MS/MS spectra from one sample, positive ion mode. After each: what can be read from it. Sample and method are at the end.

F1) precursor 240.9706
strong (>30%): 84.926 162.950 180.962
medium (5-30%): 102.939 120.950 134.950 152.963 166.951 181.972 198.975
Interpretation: Reads as inorganic or metal-containing ion. Retention 0.3 min.

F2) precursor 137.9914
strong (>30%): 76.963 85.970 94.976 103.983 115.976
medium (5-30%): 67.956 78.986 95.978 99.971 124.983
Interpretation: Reads as inorganic or metal-containing ion. Retention 0.3 min.

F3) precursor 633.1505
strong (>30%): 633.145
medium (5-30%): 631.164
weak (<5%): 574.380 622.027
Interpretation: Tentative composition C27H30NaO16+. A better scan would help confirm this. Retention 1.5 min.

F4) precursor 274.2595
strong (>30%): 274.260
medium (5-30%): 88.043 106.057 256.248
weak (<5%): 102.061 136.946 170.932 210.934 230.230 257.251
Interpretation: Precursor loses H2O to 256.248. Retention 3.6 min.

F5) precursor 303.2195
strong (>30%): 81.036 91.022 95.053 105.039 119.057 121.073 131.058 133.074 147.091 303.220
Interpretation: Unassigned. Retention 6.3 min.

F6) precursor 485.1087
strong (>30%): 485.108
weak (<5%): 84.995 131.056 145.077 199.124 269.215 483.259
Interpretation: Tentative composition C22H22NaO11+. A better scan would help confirm this. Retention 6.4 min.

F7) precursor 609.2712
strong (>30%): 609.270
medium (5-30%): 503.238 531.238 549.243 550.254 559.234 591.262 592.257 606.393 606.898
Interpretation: Tentative composition C32H42NaO10+. Retention 6.6 min.

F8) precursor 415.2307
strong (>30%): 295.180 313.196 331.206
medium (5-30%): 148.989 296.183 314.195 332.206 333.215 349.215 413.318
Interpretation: Formula candidates: C20H35N2O5S+, score 0.12. Retention 6.6 min.

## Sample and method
Organism listed for the study: Rivulariaceae
MS platform: maXis
Preparation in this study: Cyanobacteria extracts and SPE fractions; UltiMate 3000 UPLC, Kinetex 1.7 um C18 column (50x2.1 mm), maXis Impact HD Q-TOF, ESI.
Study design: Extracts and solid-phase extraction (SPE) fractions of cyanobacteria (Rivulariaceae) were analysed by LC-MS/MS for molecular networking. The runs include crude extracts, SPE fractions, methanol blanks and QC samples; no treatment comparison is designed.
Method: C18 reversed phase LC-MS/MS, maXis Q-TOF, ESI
Title: Cyanobacteria extracts and fractions - LC-MSMS
